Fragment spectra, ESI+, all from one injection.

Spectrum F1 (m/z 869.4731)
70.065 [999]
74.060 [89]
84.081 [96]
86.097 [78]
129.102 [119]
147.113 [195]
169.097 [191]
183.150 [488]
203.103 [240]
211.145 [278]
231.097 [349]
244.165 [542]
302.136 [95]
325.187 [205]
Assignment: Tentatively CC(C)CC(NC(=O)C1CCCN1C(=O)C(C)NC(=O)C(CCC(=O)O)NC(=O)C(N)C(C)O)C(=O)NC(CC(N)=O)C(=O)N1CCCC1C(=O)NC(CCCCN)C(=O)O or a related isomer (C38H64N10O13, [M+H]+). Confidence 0.50. RT = 0.5 min.
Candidates for C38H64N10O13 [M+H]+, with the chance of each: 0.26 CC(C)CC(NC(=O)C1CCCN1C(=O)C(C)NC(=O)C(CCC(=O)O)NC(=O)C(N)C(C)O)C(=O)NC(CC(N)=O)C(=O)N1CCCC1C(=O)NC(CCCCN)C(=O)O; 0.03 CCC(C)C(NC(=O)C1CCCN1C(=O)C(C)NC(=O)C(CCC(=O)O)NC(=O)C(N)C(C)O)C(=O)NC(CC(N)=O)C(=O)N1CCCC1C(=O)NC(CCCCN)C(=O)O (in silico); 0.71 none of these
Assigned peaks: m/z 70.065 C4H8N+; m/z 74.060 C3H8NO+; m/z 84.081 C5H10N+; m/z 86.097 C5H12N+; m/z 147.113 C6H15N2O2+; m/z 169.097 C8H13N2O2+; m/z 183.150 C10H19N2O+; m/z 203.103 C8H15N2O4+; m/z 211.145 C11H19N2O2+; m/z 231.097 C9H15N2O5+; m/z 244.165 C11H22N3O3+

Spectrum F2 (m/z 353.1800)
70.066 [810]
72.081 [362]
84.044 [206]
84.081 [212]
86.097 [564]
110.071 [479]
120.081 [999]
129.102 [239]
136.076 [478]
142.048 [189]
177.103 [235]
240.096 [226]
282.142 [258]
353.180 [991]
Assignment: Likely formula C14H26N4O5 ([M+Na]+, ion C14H26N4NaO5+). This ion alone may not settle the call. Confidence 0.87. RT = 0.5 min.
Assigned peaks: m/z 70.066 C4H8N+; m/z 72.081 C4H10N+; m/z 84.044 C4H6NO+; m/z 84.081 C5H10N+; m/z 86.097 C5H12N+; m/z 110.071 C5H8N3+; m/z 120.081 C8H10N+; m/z 136.076 C8H10NO+; m/z 142.048 C4H9NNaO3+; m/z 177.103 C10H13N2O+ loss of C4H13N2NaO4; m/z 240.096 C8H15N3NaO4+ loss of C6H11NO; m/z 282.142 C11H21N3NaO4+ loss of C3H5NO; m/z 353.180 precursor

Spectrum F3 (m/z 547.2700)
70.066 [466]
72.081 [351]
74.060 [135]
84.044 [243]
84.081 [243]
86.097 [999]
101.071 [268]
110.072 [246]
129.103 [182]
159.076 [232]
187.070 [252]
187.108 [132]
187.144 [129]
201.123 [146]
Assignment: Likely formula C22H38N6O10 ([M+H]+, ion C22H39N6O10+). A better scan would help confirm this. Confidence 0.88. RT = 0.5 min.
Assigned peaks: m/z 70.066 C4H8N+; m/z 72.081 C4H10N+; m/z 74.060 C3H8NO+; m/z 84.044 C4H6NO+; m/z 84.081 C5H10N+; m/z 86.097 C5H12N+; m/z 101.071 C4H9N2O+; m/z 110.072 C5H8N3+; m/z 159.076 C6H11N2O3+; m/z 187.070 C5H9N5O3+•; m/z 187.108 C8H15N2O3+; m/z 187.144 C9H19N2O2+; m/z 201.123 C9H17N2O3+

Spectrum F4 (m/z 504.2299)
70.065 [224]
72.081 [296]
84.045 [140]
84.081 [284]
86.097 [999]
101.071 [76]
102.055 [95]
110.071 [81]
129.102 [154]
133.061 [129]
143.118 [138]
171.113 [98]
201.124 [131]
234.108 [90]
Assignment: Ion formula probably C20H34N5O10+. Confidence 0.75. RT = 0.5 min.
Assigned peaks: m/z 70.065 C4H8N+; m/z 72.081 C4H10N+; m/z 84.045 C4H6NO+; m/z 84.081 C5H10N+; m/z 86.097 C5H12N+; m/z 101.071 C4H9N2O+; m/z 102.055 C4H8NO2+; m/z 110.071 C5H8N3+; m/z 133.061 C4H9N2O3+; m/z 143.118 C7H15N2O+; m/z 171.113 C8H15N2O2+; m/z 201.124 C9H17N2O3+; m/z 234.108 C8H16N3O5+

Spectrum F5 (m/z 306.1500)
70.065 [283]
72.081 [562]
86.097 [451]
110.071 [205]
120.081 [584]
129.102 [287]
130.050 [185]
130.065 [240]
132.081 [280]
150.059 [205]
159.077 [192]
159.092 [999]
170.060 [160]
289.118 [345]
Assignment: Fragments with one fitting formula: 159.092 C10H11N2+, 159.077 C6H11N2O3+, 132.081 C9H10N+, 130.065 C9H8N+, 130.050 C5H8NO3+, 120.081 C8H10N+, 110.071 C5H8N3+, 86.097 C5H12N+, 72.081 C4H10N+, 70.065 C4H8N+. No formula scored well. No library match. RT = 0.5 min

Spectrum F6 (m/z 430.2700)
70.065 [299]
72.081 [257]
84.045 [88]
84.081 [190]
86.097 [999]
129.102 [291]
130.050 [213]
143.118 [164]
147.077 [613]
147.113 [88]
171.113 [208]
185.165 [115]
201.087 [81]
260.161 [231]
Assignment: Ranked ion formulas (unconfirmed): C24H36N3O4+ (score 0.58, explains 100%). The first would be C24H35N3O4 as [M+H]+. If C24H36N3O4+: assigned ions: 260.161 C11H22N3O4+, 201.087 C8H13N2O4+, 185.165 C10H21N2O+, 171.113 C8H15N2O2+, 147.113 C6H15N2O2+, 147.077 C5H11N2O3+, 143.118 C7H15N2O+, 130.050 C5H8NO3+, 86.097 C5H12N+, 84.081 C5H10N+, 84.045 C4H6NO+, 72.081 C4H10N+, 70.065 C4H8N+. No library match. RT = 0.5 min

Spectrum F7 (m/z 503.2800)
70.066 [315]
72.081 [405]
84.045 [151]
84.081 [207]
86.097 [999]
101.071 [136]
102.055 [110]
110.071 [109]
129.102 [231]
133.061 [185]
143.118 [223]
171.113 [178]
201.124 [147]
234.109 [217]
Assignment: Ion formula probably C21H39N6O8+. This ion alone may not settle the call. Confidence 0.65. RT = 0.6 min.
Assigned peaks: m/z 70.066 C4H8N+; m/z 72.081 C4H10N+; m/z 84.045 C4H6NO+; m/z 84.081 C5H10N+; m/z 86.097 C5H12N+; m/z 101.071 C4H9N2O+; m/z 102.055 C4H8NO2+; m/z 110.071 C5H8N3+; m/z 133.061 C4H9N2O3+; m/z 143.118 C7H15N2O+; m/z 171.113 C8H15N2O2+; m/z 201.124 C9H17N2O3+; m/z 234.109 C8H16N3O5+

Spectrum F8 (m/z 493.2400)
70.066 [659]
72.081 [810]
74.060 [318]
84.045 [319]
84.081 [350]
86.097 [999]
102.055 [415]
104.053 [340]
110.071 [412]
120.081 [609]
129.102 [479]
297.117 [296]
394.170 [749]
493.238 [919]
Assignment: Likely formula C20H34N6O7 ([M+Na]+, ion C20H34N6NaO7+). Class: Polypeptides. A better scan would help confirm this. Confidence 0.79. RT = 0.6 min.
Assigned peaks: m/z 70.066 C4H8N+; m/z 72.081 C4H10N+; m/z 74.060 C3H8NO+; m/z 84.045 C4H6NO+; m/z 84.081 C5H10N+; m/z 86.097 C5H12N+; m/z 102.055 C4H8NO2+; m/z 110.071 C5H8N3+; m/z 120.081 C8H10N+; m/z 394.170 C15H25N5NaO6+ loss of C5H9NO; m/z 493.238 precursor

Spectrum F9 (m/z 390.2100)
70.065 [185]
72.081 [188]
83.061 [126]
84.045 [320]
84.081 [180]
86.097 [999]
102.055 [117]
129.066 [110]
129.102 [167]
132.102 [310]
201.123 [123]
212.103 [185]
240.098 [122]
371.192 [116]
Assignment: Fragments with one fitting formula: 132.102 C6H14NO2+, 129.066 C5H9N2O2+, 102.055 C4H8NO2+, 86.097 C5H12N+, 84.081 C5H10N+, 84.045 C4H6NO+, 83.061 C4H7N2+, 72.081 C4H10N+, 70.065 C4H8N+. Ranked ion formulas (unconfirmed): C14H28N7O6+ (score 0.16, explains 100%). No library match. RT = 0.6 min

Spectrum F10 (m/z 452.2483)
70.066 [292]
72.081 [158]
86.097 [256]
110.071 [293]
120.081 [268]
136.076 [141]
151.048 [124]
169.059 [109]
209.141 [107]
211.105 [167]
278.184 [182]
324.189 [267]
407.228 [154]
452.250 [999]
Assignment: Likely formula C19H35N5O6 ([M+Na]+, ion C19H35N5NaO6+). Confidence 0.74. RT = 0.6 min.
Assigned peaks: m/z 70.066 C4H8N+; m/z 72.081 C4H10N+; m/z 86.097 C5H12N+; m/z 110.071 C5H8N3+; m/z 120.081 C8H10N+; m/z 136.076 C8H10NO+; m/z 151.048 C5H8N2NaO2+; m/z 169.059 C5H10N2NaO3+; m/z 209.141 C10H17N4O+; m/z 211.105 C8H16N2NaO3+; m/z 278.184 C13H25N3NaO2+ loss of C6H10N2O4; m/z 407.228 C18H32N4NaO5+ loss of CH3NO; m/z 452.250 precursor

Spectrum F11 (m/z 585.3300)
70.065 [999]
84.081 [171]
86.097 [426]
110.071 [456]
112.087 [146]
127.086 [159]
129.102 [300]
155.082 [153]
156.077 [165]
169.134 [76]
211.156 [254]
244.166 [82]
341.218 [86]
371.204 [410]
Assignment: Fragments with one fitting formula: 169.134 C9H17N2O+, 156.077 C6H10N3O2+, 155.082 C7H11N2O2+, 112.087 C5H10N3+, 110.071 C5H8N3+, 86.097 C5H12N+, 84.081 C5H10N+, 70.065 C4H8N+. No formula scored well. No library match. RT = 0.6 min

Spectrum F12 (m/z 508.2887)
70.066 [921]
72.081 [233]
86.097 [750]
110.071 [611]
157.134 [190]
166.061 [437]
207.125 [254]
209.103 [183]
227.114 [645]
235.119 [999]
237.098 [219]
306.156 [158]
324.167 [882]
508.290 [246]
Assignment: Likely formula C23H37N7O6 ([M+H]+, ion C23H38N7O6+). Confidence 0.86. RT = 0.6 min.
Candidates for C23H37N7O6 [M+H]+, with the chance of each: 0.30 CC(C)CC(NC(=O)C(C)N)C(=O)N1CCCC1C(=O)NC(Cc1c[nH]cn1)C(=O)NC(C)C(=O)O; 0.07 CCC(C)C(NC(=O)C(C)N)C(=O)N1CCCC1C(=O)NC(Cc1cnc[nH]1)C(=O)NC(C)C(=O)O (in silico); 0.63 none of these
Assigned peaks: m/z 70.066 C4H8N+; m/z 72.081 C4H10N+; m/z 86.097 C5H12N+; m/z 110.071 C5H8N3+; m/z 157.134 C8H17N2O+; m/z 166.061 C7H8N3O2+; m/z 207.125 C10H15N4O+; m/z 209.103 C9H13N4O2+; m/z 227.114 C9H15N4O3+; m/z 235.119 C11H15N4O2+; m/z 237.098 C10H13N4O3+; m/z 306.156 C14H20N5O3+; m/z 324.167 C14H22N5O4+ loss of C9H16N2O2; m/z 508.290 precursor

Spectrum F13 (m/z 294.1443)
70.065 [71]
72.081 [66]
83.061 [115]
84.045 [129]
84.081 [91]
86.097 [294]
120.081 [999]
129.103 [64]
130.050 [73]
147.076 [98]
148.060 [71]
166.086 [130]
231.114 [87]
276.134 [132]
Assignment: Tentatively Gln-Phe, NC(=O)CCC(N)C(=O)NC(Cc1ccccc1)C(=O)O or a related isomer (C14H19N3O4, [M+H]+). Class: Carboxylic acids and derivatives. Confidence 0.52. RT = 0.6 min.
Candidates for C14H19N3O4 [M+H]+, with the chance of each: 0.42 Gln-Phe, NC(=O)CCC(N)C(=O)NC(Cc1ccccc1)C(=O)O; 0.03 Phe-Gln, NC(=O)CCC(NC(=O)C(N)Cc1ccccc1)C(=O)O; 0.55 none of these
Assigned peaks: m/z 70.065 C4H8N+; m/z 72.081 C4H10N+; m/z 83.061 C4H7N2+; m/z 84.045 C4H6NO+; m/z 84.081 C5H10N+; m/z 86.097 C5H12N+; m/z 120.081 C8H10N+ loss of C6H10N2O4; m/z 130.050 C5H8NO3+ loss of C9H12N2O; m/z 147.076 C5H11N2O3+ loss of C9H9NO; m/z 148.060 C5H10NO4+ loss of C9H10N2; m/z 166.086 C9H12NO2+ loss of C5H8N2O2; m/z 231.114 C13H15N2O2+ loss of CH5NO2; m/z 276.134 C14H18N3O3+ loss of H2O

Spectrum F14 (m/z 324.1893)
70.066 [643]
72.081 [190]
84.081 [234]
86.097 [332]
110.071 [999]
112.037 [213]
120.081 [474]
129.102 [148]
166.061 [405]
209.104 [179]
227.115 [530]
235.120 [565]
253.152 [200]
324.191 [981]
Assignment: Fragments with one fitting formula: 120.081 C8H10N+, 110.071 C5H8N3+, 86.097 C5H12N+, 84.081 C5H10N+, 72.081 C4H10N+, 70.066 C4H8N+. No formula scored well. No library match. RT = 0.6 min

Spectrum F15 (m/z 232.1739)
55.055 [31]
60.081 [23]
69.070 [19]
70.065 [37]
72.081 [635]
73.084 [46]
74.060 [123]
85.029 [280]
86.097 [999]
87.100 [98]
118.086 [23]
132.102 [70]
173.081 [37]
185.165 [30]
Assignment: Likely formula C11H22N2O3 ([M+H]+, ion C11H23N2O3+). Class: Carboxylic acids and derivatives. What was isolated is the M+1 isotope of that ion. Confidence 0.91. RT = 0.6 min

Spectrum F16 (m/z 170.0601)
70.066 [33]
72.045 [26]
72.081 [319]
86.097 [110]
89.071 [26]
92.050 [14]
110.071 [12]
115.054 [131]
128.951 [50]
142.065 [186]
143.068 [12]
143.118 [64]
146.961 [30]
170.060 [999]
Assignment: Composition C11H8NO+; not identified further. RT = 0.6 min

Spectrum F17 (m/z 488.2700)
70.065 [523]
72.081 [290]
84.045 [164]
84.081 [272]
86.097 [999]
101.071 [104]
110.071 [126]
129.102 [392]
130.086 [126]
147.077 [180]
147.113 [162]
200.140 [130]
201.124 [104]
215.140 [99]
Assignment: Ion formula probably C21H38N5O8+. Confidence 0.68. RT = 0.6 min.
Assigned peaks: m/z 70.065 C4H8N+; m/z 72.081 C4H10N+; m/z 84.045 C4H6NO+; m/z 84.081 C5H10N+; m/z 86.097 C5H12N+; m/z 101.071 C4H9N2O+; m/z 110.071 C5H8N3+; m/z 130.086 C6H12NO2+; m/z 147.077 C5H11N2O3+; m/z 147.113 C6H15N2O2+; m/z 200.140 C9H18N3O2+; m/z 201.124 C9H17N2O3+; m/z 215.140 C10H19N2O3+

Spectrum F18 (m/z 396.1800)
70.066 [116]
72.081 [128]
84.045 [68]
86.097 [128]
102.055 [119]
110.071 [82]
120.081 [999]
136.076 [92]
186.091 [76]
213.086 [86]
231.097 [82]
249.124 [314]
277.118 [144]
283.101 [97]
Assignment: Ion formula probably C15H30N3O7S+. This ion alone may not settle the call. Confidence 0.68. RT = 0.6 min.
Assigned peaks: m/z 70.066 C4H8N+; m/z 72.081 C4H10N+; m/z 84.045 C4H6NO+; m/z 86.097 C5H12N+; m/z 102.055 C4H8NO2+; m/z 110.071 C5H8N3+; m/z 120.081 C8H10N+; m/z 136.076 C8H10NO+; m/z 186.091 C12H12NO+; m/z 213.086 C9H13N2O4+ loss of C6H17NO3S; m/z 231.097 C9H15N2O5+ loss of C6H15NO2S; m/z 249.124 C13H17N2O3+ loss of C2H13NO4S; m/z 277.118 C14H17N2O4+ loss of CH13NO3S; m/z 283.101 C14H19O4S+ loss of CH11N3O3

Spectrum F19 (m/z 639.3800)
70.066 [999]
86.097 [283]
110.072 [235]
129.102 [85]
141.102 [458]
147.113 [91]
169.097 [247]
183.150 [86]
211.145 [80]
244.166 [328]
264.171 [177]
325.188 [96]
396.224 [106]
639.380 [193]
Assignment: Tentatively CC(C)CC(NC(=O)C1CCCN1C(=O)C(C)N)C(=O)NC(CC(N)=O)C(=O)N1CCCC1C(=O)NC(CCCCN)C(=O)O or a related isomer (C29H50N8O8, [M+H]+). Confidence 0.52. RT = 0.6 min.
Candidates for C29H50N8O8 [M+H]+, with the chance of each: 0.18 CC(C)CC(NC(=O)C1CCCN1C(=O)C(C)N)C(=O)NC(CC(N)=O)C(=O)N1CCCC1C(=O)NC(CCCCN)C(=O)O; 0.82 none of these
Assigned peaks: m/z 70.066 C4H8N+; m/z 86.097 C5H12N+; m/z 110.072 C5H8N3+; m/z 141.102 C7H13N2O+; m/z 147.113 C6H15N2O2+; m/z 169.097 C8H13N2O2+; m/z 183.150 C10H19N2O+; m/z 211.145 C11H19N2O2+; m/z 244.166 C11H22N3O3+; m/z 264.171 C14H22N3O2+; m/z 396.224 C18H30N5O5+; m/z 639.380 precursor

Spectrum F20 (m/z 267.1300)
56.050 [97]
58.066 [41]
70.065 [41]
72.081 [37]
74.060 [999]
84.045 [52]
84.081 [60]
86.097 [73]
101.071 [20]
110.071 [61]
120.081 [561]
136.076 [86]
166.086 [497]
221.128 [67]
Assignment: Fragments with one fitting formula: 86.097 C5H12N+, 84.081 C5H10N+, 84.045 C4H6NO+, 74.060 C3H8NO+, 56.050 C3H6N+. No formula scored well. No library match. RT = 0.6 min

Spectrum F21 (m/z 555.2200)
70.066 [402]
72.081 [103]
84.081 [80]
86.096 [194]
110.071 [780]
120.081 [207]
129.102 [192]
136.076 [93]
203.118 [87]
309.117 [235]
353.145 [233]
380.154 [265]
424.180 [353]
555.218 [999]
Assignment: Fragments with one fitting formula: 136.076 C8H10NO+, 120.081 C8H10N+, 110.071 C5H8N3+, 86.096 C5H12N+, 84.081 C5H10N+, 72.081 C4H10N+, 70.066 C4H8N+. No formula scored well. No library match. RT = 0.6 min

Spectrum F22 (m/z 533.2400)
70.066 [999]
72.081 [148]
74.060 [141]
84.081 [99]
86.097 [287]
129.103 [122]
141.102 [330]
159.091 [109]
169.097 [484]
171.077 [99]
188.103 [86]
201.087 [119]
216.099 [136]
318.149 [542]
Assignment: Likely formula C21H36N6O8S ([M+H]+, ion C21H37N6O8S+). Confidence 0.75. RT = 0.6 min.
Candidates for C21H36N6O8S [M+H]+, with the chance of each: 0.11 CSCCC(NC(=O)C(C)NC(=O)C1CCCN1C(=O)C(NC(=O)C(N)CC(N)=O)C(C)O)C(=O)O (in silico); 0.89 none of these
Assigned peaks: m/z 70.066 C4H8N+; m/z 72.081 C4H10N+; m/z 74.060 C3H8NO+; m/z 84.081 C5H10N+; m/z 86.097 C5H12N+; m/z 141.102 C7H13N2O+; m/z 159.091 C10H11N2+; m/z 169.097 C8H13N2O2+; m/z 171.077 C7H11N2O3+; m/z 188.103 C7H14N3O3+; m/z 201.087 C8H13N2O4+; m/z 216.099 C8H14N3O4+; m/z 318.149 C13H24N3O4S+

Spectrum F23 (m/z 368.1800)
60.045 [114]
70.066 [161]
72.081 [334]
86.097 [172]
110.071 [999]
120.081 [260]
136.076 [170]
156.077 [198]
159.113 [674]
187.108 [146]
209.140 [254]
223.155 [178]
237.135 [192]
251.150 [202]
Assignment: Ion formula probably C17H26N3O6+. This ion alone may not settle the call. Confidence 0.52. RT = 0.6 min.
Assigned peaks: m/z 60.045 C2H6NO+; m/z 70.066 C4H8N+; m/z 72.081 C4H10N+; m/z 86.097 C5H12N+; m/z 110.071 C5H8N3+; m/z 120.081 C8H10N+; m/z 136.076 C8H10NO+; m/z 156.077 C6H10N3O2+; m/z 159.113 C7H15N2O2+; m/z 187.108 C8H15N2O3+ loss of C9H11NO3; m/z 237.135 C10H21O6+ loss of C7H5N3; m/z 251.150 C11H23O6+ loss of C6H3N3

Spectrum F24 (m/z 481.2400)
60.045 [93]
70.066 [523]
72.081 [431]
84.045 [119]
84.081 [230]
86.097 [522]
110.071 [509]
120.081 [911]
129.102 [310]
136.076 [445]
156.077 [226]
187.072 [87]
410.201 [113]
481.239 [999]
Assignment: Likely formula C19H34N6O7 ([M+Na]+, ion C19H34N6NaO7+). This ion alone may not settle the call. Confidence 0.72. RT = 0.6 min.
Assigned peaks: m/z 60.045 C2H6NO+; m/z 70.066 C4H8N+; m/z 72.081 C4H10N+; m/z 84.045 C4H6NO+; m/z 84.081 C5H10N+; m/z 86.097 C5H12N+; m/z 110.071 C5H8N3+; m/z 120.081 C8H10N+; m/z 136.076 C8H10NO+; m/z 156.077 C6H10N3O2+; m/z 187.072 C7H11N2O4+; m/z 410.201 C16H29N5NaO6+ loss of C3H5NO; m/z 481.239 precursor

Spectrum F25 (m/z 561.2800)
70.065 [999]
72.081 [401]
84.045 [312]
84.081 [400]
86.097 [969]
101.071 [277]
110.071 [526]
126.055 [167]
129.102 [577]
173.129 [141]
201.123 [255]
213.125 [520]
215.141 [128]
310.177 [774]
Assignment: Fragments with one fitting formula: 126.055 C6H8NO2+, 110.071 C5H8N3+, 101.071 C4H9N2O+, 86.097 C5H12N+, 84.081 C5H10N+, 84.045 C4H6NO+, 72.081 C4H10N+, 70.065 C4H8N+. No formula scored well. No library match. RT = 0.7 min

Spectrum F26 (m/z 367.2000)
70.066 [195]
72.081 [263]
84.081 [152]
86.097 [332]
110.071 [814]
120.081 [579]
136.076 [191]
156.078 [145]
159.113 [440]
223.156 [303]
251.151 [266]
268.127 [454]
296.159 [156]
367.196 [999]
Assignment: Fragments with one fitting formula: 159.113 C7H15N2O2+, 136.076 C8H10NO+, 120.081 C8H10N+, 110.071 C5H8N3+, 86.097 C5H12N+, 84.081 C5H10N+, 72.081 C4H10N+, 70.066 C4H8N+. No formula scored well. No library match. RT = 0.7 min

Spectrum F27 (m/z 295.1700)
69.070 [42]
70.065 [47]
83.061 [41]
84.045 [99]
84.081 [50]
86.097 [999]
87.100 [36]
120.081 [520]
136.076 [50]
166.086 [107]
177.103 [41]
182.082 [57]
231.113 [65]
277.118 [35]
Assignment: Fragments with one fitting formula: 120.081 C8H10N+, 86.097 C5H12N+, 84.045 C4H6NO+. No formula scored well. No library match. RT = 0.7 min

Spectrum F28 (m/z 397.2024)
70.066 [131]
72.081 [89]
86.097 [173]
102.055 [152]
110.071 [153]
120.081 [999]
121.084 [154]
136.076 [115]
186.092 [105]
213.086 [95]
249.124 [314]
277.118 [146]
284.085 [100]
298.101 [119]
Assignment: Fragments with one fitting formula: 136.076 C8H10NO+, 120.081 C8H10N+, 110.071 C5H8N3+, 102.055 C4H8NO2+, 86.097 C5H12N+, 72.081 C4H10N+, 70.066 C4H8N+. No formula scored well. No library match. RT = 0.7 min

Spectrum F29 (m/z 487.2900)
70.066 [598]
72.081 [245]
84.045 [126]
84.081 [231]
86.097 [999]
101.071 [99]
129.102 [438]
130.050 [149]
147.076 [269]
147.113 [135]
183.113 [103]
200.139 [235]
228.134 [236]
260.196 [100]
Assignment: Ion formula probably C21H39N6O7+. A better scan would help confirm this. Confidence 0.69. RT = 0.7 min.
Assigned peaks: m/z 70.066 C4H8N+; m/z 72.081 C4H10N+; m/z 84.045 C4H6NO+; m/z 84.081 C5H10N+; m/z 86.097 C5H12N+; m/z 101.071 C4H9N2O+; m/z 130.050 C5H8NO3+; m/z 147.076 C5H11N2O3+; m/z 147.113 C6H15N2O2+; m/z 183.113 C9H15N2O2+; m/z 200.139 C9H18N3O2+; m/z 260.196 C12H26N3O3+

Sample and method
Species: Mus musculus
Mass spectrometer: Q Exactive
Sample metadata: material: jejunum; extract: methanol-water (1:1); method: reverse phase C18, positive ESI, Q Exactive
Data set: ABX 3D Mouse Plates 1-16
Keywords: 3DMouse
